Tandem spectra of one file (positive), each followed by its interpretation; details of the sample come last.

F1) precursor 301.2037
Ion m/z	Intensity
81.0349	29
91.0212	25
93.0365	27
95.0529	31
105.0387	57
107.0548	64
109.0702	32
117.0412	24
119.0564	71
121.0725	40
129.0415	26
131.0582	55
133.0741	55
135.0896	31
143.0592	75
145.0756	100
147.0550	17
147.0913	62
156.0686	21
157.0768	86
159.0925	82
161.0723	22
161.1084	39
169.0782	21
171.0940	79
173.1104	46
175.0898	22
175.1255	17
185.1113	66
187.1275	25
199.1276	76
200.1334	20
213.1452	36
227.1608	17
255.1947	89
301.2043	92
By mass alone: 147.0913 C9H11N2+, 147.0550 C8H7N2O+, 145.0756 C9H9N2+. Retention time: 361 s.

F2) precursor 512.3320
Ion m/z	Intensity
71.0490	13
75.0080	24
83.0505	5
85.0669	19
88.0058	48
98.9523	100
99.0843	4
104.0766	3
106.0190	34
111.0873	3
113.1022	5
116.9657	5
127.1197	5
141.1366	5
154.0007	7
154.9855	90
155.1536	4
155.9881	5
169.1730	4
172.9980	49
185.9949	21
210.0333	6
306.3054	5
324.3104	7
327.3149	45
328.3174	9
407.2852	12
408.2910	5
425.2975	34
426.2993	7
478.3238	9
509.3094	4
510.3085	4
By mass alone: 75.0080 C2H3O3+, 71.0490 C4H7O+. Retention time: 365 s.

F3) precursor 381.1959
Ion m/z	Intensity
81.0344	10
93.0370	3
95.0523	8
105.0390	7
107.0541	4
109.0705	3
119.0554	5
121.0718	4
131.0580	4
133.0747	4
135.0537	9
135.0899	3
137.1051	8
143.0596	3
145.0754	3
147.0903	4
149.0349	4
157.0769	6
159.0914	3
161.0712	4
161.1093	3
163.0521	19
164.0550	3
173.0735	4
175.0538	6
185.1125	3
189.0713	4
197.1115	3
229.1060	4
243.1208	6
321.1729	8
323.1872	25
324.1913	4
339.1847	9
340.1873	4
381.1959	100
Losses from the precursor: C2H2O to 339.1847. By mass alone: 159.0914 C10H11N2+. Retention time: 367 s.

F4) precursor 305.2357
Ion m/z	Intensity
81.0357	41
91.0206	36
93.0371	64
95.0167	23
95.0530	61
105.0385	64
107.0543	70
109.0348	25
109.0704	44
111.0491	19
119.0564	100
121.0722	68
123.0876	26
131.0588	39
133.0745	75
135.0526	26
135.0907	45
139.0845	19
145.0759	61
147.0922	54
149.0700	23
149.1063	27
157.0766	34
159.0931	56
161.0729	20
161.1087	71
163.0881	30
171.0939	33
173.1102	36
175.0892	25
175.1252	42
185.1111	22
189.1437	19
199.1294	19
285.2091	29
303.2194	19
No annotation. Retention time: 367 s.

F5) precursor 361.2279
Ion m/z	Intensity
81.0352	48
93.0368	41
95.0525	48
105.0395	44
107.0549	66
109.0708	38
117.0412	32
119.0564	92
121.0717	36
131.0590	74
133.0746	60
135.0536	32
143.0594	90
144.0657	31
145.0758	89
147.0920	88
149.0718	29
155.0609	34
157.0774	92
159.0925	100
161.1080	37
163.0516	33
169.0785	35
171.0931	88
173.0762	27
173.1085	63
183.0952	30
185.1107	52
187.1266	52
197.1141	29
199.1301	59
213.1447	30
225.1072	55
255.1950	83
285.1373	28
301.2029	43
By mass alone: 147.0920 C9H11N2+, 145.0758 C9H9N2+. Retention time: 367 s.

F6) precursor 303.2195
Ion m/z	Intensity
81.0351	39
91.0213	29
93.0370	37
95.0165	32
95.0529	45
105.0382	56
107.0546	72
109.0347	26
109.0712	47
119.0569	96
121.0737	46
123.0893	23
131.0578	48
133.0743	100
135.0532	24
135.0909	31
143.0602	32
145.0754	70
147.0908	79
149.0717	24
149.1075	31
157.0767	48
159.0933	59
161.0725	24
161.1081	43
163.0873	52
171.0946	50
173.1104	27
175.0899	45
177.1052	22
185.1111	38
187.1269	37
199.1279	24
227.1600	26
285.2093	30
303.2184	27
Losses from the precursor: H2O to 285.2093. By mass alone: 149.1075 C9H13N2+, 143.0602 C9H7N2+. Retention time: 369 s.

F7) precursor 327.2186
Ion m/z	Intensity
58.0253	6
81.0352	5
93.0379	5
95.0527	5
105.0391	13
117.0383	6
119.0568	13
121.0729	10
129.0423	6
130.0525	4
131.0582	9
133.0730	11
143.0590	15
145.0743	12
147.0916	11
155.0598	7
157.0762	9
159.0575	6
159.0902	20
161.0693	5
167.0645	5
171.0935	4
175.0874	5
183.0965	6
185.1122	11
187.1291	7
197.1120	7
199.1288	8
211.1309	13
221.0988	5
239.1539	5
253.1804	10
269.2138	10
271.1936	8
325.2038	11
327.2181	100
By mass alone: 157.0762 C10H9N2+, 147.0916 C9H11N2+. Retention time: 370 s.

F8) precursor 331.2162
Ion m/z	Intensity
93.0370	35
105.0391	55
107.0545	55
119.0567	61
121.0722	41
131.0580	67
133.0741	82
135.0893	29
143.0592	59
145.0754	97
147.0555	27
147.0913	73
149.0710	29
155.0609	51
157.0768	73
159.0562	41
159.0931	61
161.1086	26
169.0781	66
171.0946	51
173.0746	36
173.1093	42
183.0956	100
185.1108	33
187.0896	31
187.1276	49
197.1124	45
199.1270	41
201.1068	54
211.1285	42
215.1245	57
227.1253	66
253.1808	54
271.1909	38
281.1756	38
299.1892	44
Losses from the precursor: CH4O to 299.1892. By mass alone: 155.0609 C10H7N2+, 147.0913 C9H11N2+. Retention time: 373 s.

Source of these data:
Species: Lobophytum sp.
Mass spectrometer: maXis
Material: soft coral extract
Project: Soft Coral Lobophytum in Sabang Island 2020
